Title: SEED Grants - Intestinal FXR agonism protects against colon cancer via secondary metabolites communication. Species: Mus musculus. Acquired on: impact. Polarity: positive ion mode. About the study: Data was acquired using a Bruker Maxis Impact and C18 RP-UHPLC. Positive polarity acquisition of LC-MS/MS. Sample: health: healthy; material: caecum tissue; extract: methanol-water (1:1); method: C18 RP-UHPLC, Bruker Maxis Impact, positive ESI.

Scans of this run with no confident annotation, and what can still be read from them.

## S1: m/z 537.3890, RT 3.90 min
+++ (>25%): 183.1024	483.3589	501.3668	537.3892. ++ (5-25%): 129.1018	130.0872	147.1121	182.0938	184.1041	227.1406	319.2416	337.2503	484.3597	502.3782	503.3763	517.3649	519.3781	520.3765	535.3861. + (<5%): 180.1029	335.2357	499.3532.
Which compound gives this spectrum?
C30H53N2O6+; most likely C30H52N2O6 as [M+H]+. No structure assigned.

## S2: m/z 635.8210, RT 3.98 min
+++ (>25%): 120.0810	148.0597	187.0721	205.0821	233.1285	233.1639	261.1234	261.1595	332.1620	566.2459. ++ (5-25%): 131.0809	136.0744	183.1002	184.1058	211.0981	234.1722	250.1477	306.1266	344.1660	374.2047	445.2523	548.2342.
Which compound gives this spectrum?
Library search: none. Formula: undetermined. Small ions: 131.0809 C5H11N2O2+, 120.0810 C8H10N+. Possible markers: 120.0810 (phenylalanine immonium).

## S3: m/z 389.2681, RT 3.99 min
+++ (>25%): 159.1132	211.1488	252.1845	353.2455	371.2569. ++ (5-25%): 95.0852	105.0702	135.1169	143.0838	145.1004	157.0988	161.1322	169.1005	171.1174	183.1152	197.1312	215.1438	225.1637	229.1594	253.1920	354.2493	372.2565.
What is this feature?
[M+H-2H2O]+ of C24H40O6; probably CC(CCC(=O)O)C1CCC2C3C(O)C(O)C4CC(O)CCC4(C)C3CC(O)C12C or a near isomer. Class: Steroids and steroid derivatives. (p = 0.81).
Peak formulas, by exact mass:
- 371.2569 C24H35O3+ loss of H2O
- 353.2455 C24H33O2+ loss of 2 H2O
- 225.1637 C17H21+ loss of C7H16O4
- 197.1312 C15H17+ loss of C9H20O4
- 183.1152 C14H15+
- 169.1005 C13H13+
- 161.1322 C12H17+
- 145.1004 C11H13+
- 135.1169 C10H15+
- 105.0702 C8H9+
- 95.0852 C7H11+
Structure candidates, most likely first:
- 3beta,7alpha,12alpha-Trihydroxychol-5-en-24-oic Acid, CC(CCC(=O)O)C1CCC2C3C(O)C=C4CC(O)CCC4(C)C3CC(O)C12C as [M+H-H2O]+: 11%
- CC(CCC(=O)O)C1CCC2C3C(O)C(O)C4CC(O)CCC4(C)C3CC(O)C12C as [M+H-2H2O]+: 5%
- CC(CCC(=O)O)C1CCC2C3C(=O)C(O)C4CC(O)CCC4(C)C3CCC12C as [M+H-H2O]+: 4%
- other: 80%

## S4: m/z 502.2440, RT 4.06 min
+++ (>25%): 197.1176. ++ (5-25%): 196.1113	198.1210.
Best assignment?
Ion formula probably C27H36NO8+. A better scan would help confirm this. (p = 0.67).
Peak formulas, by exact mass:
- 197.1176 C11H17O3+
- 196.1113 C14H14N+

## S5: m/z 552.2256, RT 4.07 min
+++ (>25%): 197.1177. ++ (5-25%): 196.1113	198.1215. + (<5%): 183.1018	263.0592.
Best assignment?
Ion formula probably C23H38NO14+. A better scan would help confirm this. (p = 0.68).
Peak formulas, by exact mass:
- 197.1177 C11H17O3+
- 196.1113 C14H14N+
- 183.1018 C10H15O3+

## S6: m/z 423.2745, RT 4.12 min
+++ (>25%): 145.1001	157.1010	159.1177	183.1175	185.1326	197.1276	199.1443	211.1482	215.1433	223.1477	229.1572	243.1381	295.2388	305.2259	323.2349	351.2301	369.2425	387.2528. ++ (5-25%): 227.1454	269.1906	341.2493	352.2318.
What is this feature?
C24H39O6+; most likely C24H38O6 as [M+H]+. No structure assigned. Class: Steroids and steroid derivatives. (p = 0.79).
Peak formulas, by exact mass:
- 387.2528 C24H35O4+ loss of 2 H2O
- 369.2425 C24H33O3+ loss of 3 H2O
- 351.2301 C24H31O2+ loss of H8O4
- 323.2349 C23H31O+ loss of CH8O5
- 305.2259 C23H29+ loss of CH10O6
- 229.1572 C16H21O+ loss of C8H18O5
- 223.1477 C17H19+
- 215.1433 C15H19O+
- 211.1482 C16H19+
- 185.1326 C14H17+
- 157.1010 C12H13+
- 145.1001 C11H13+
Structure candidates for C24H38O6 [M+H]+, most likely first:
- CC(CCC(=O)O)C1CCC2C3C(O)CC4CC(O)CCC4(C)C3C(=O)C(O)C12C: 15%
- CC(CCC(=O)O)C1CCC2C3C(O)CC4CC(O)CCC4(C)C3C(O)C(=O)C12C: 8%
- CC(CCC(=O)O)C1CCC2C3C(=O)C(O)C4CC(O)CCC4(C)C3CC(O)C12C: 7%
- other: 70%

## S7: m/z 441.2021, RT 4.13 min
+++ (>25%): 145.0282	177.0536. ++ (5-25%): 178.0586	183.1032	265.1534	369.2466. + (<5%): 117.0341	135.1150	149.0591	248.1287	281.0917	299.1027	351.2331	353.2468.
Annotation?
Likely Diferuloyl putrescine, COc1cc(C=CC(=O)NCCCCNC(=O)C=Cc2ccc(O)c(OC)c2)ccc1O (C24H28N2O6, [M+H]+). Class: Cinnamic acids and derivatives. (p = 0.80).
Peak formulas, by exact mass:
- 265.1534 C14H21N2O3+ (piece *NCCCCNC(=O)C=Cc1ccc(O)c(OC)c1)
- 177.0536 C10H9O3+ feruloyl acylium
- 149.0591 C9H9O2+ (piece *C=Cc1ccc(O)c(OC)c1)
- 145.0282 C9H5O2+
- 117.0341 C8H5O+
Structure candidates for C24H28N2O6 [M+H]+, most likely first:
- Diferuloyl putrescine, COc1cc(C=CC(=O)NCCCCNC(=O)C=Cc2ccc(O)c(OC)c2)ccc1O: 80%
- other: 20%

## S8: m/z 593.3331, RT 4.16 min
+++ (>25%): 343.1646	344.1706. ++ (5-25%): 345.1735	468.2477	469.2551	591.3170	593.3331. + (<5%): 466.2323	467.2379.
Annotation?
C33H45N4O6+; most likely C33H44N4O6 as [M+H]+. No structure assigned. (p = 0.88).
Peak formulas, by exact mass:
- 593.3331 C33H45N4O6+ (precursor)
- 469.2551 C28H37O6+ loss of C5H8N4
- 468.2477 C26H34N3O5+ loss of C7H11NO
- 466.2323 C26H32N3O5+ loss of C7H13NO
- 344.1706 C19H24N2O4+•
- 343.1646 C19H23N2O4+
Structure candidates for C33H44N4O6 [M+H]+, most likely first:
- CCC1=C(C)C(=O)NC1CC1=NC(=Cc2[nH]c(CC3NC(=O)C(CC)C3C)c(C)c2CCC(=O)O)C(CCC(=O)O)=C1C (in silico): 12%
- CCC=C(C)C(Cc1[nH]c(C=C2N=C(CC3NC(=O)C(C)=C3CC)C(C)=C2CCC(=O)O)c(CCC(=O)O)c1C)NC=O: 4%
- other: 84%

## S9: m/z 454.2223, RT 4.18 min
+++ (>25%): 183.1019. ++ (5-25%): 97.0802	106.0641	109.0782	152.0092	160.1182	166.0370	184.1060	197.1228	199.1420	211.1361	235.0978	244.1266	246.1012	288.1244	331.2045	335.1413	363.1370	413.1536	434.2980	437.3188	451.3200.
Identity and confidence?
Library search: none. Formula: undetermined. Small ions: 106.0641 C7H8N+.

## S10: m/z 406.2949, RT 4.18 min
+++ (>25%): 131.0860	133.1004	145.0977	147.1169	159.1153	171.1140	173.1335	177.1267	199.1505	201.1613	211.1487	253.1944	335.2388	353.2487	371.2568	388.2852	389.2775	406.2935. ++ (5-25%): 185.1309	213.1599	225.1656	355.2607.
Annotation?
Composition C24H40NO4+; not identified further.

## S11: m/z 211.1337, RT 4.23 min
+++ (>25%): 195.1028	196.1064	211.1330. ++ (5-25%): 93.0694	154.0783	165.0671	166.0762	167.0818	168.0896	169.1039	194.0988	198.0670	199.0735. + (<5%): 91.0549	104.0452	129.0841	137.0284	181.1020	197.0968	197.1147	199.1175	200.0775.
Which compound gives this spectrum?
Ion formula probably C12H19O3+. May be an in-source fragment.

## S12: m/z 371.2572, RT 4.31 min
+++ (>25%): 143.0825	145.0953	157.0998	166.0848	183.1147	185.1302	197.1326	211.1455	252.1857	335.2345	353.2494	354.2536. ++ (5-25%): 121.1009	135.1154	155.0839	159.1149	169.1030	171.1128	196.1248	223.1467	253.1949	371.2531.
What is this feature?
Composition C24H35O3+; not identified further.

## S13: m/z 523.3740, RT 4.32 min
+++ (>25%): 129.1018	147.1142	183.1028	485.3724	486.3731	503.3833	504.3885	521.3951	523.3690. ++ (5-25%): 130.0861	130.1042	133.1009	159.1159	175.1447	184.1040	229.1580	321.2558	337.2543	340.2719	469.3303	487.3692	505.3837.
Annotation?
Ion formula probably C29H51N2O6+.

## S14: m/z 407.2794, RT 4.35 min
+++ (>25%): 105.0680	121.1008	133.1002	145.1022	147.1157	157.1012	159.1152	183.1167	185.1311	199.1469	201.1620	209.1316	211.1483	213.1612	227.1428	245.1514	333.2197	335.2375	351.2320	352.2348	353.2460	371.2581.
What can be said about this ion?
C24H39O5+; most likely C24H38O5 as [M+H]+. No structure assigned. Class: Steroids and steroid derivatives. (p = 0.83).
Peak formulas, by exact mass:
- 371.2581 C24H35O3+ loss of 2 H2O
- 353.2460 C24H33O2+ loss of 3 H2O
- 335.2375 C24H31O+ loss of H8O4
- 245.1514 C16H21O2+ loss of C8H18O3
- 211.1483 C16H19+ loss of C8H20O5
- 209.1316 C16H17+ loss of C8H22O5
- 201.1620 C15H21+
- 199.1469 C15H19+
- 185.1311 C14H17+
- 183.1167 C14H15+
- 157.1012 C12H13+
- 147.1157 C11H15+
- 133.1002 C10H13+
- 121.1008 C9H13+

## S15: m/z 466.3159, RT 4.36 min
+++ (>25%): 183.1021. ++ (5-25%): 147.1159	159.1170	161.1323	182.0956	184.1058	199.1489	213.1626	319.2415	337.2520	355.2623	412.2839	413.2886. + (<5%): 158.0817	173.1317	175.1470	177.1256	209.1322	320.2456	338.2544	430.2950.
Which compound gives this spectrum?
[M+H]+ of C26H43NO6; probably glycohyocholic acid, CC(CCC(=O)NCC(=O)O)C1CCC2C3C(O)C(O)C4CC(O)CCC4(C)C3CCC12C or a near isomer. Class: Steroids and steroid derivatives. (p = 0.79).
Peak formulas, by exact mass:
- 412.2839 C26H38NO3+ loss of 3 H2O
- 355.2623 C24H35O2+ loss of C2H9NO4
- 337.2520 C24H33O+ loss of C2H11NO5
- 319.2415 C24H31+ loss of C2H13NO6
- 213.1626 C16H21+
- 209.1322 C16H17+
- 183.1021 C10H15O3+
- 182.0956 C13H12N+
- 161.1323 C12H17+
- 159.1170 C12H15+
- 147.1159 C11H15+
Structure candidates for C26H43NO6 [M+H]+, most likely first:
- glycohyocholic acid, CC(CCC(=O)NCC(=O)O)C1CCC2C3C(O)C(O)C4CC(O)CCC4(C)C3CCC12C: 18%
- CC(CCC(=O)NCC(=O)O)C1CCC2C3(O)CCC4CC(O)CCC4(C)C3CC(O)C12C: 4%
- other: 78%

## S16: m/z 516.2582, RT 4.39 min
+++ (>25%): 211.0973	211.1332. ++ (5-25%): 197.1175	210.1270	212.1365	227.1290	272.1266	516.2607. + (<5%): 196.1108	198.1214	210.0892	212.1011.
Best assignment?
Ion formula probably C28H38NO8+. A better scan would help confirm this. (p = 0.57).
Peak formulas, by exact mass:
- 516.2607 C28H38NO8+ (precursor)
- 272.1266 C16H18NO3+
- 227.1290 C15H17NO+•
- 211.1332 C12H19O3+
- 211.0973 C14H13NO+•
- 210.1270 C15H16N+
- 197.1175 C11H17O3+

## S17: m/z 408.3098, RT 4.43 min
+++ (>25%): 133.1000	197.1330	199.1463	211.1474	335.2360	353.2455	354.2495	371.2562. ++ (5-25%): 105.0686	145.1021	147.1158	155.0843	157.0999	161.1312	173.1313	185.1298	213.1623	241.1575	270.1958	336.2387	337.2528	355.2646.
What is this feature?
Ion formula probably C24H42NO4+. Much of the strong signal is not assigned to this ion.

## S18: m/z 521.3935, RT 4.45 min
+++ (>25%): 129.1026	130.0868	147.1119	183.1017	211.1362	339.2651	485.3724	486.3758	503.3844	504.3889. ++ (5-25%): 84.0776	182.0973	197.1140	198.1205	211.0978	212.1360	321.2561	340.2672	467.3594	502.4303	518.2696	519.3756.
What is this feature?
[M+H]+ of C30H52N2O5; probably Lys-CDCA, CC(CCC(=O)NC(CCCCN)C(=O)O)C1CCC2C3C(O)CC4CC(O)CCC4(C)C3CCC12C or a near isomer. Class: Steroids and steroid derivatives. (p = 0.83).
Peak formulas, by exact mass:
- 503.3844 C30H51N2O4+ loss of H2O
- 485.3724 C30H49N2O3+ loss of 2 H2O
- 339.2651 C19H35N2O3+ loss of C11H18O2
- 211.0978 C14H13NO+•
- 183.1017 C10H15O3+
- 147.1119 C6H15N2O2+
- 130.0868 C6H12NO2+
- 129.1026 C6H13N2O+

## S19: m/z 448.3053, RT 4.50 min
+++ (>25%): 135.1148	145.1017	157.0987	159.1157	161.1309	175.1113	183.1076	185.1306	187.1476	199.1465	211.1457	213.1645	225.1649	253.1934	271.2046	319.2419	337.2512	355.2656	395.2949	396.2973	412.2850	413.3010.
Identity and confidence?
Composition C26H42NO5+; not identified further.

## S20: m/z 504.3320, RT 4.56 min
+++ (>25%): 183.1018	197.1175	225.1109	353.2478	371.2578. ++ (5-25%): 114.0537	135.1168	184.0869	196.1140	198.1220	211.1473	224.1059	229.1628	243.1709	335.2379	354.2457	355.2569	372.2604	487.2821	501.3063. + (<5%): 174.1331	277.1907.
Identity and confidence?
Ion formula probably C29H46NO6+. (p = 0.62).
Peak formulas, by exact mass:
- 371.2578 C24H35O3+ loss of C5H11NO3
- 353.2478 C24H33O2+ loss of C5H13NO4
- 225.1109 C12H17O4+
- 224.1059 C15H14NO+
- 211.1473 C16H19+
- 197.1175 C11H17O3+
- 183.1018 C10H15O3+
- 135.1168 C10H15+
- 114.0537 C5H8NO2+

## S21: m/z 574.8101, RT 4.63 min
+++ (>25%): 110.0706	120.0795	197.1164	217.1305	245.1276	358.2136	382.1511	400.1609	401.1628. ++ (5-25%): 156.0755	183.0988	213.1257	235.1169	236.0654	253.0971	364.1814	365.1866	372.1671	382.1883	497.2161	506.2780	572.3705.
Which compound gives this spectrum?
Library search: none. Formula: undetermined. Small ions: 156.0755 C6H10N3O2+, 120.0795 C8H10N+, 110.0706 C5H8N3+. Possible markers: 120.0795 (phenylalanine immonium), 110.0706 (histidine immonium).

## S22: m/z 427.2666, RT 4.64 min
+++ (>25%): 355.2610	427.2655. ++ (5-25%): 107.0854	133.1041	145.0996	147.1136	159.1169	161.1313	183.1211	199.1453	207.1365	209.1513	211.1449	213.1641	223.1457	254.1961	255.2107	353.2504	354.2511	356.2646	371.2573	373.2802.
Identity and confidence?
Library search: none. Formula: undetermined. Small ions: 161.1313 C12H17+, 159.1169 C12H15+, 107.0854 C8H11+.
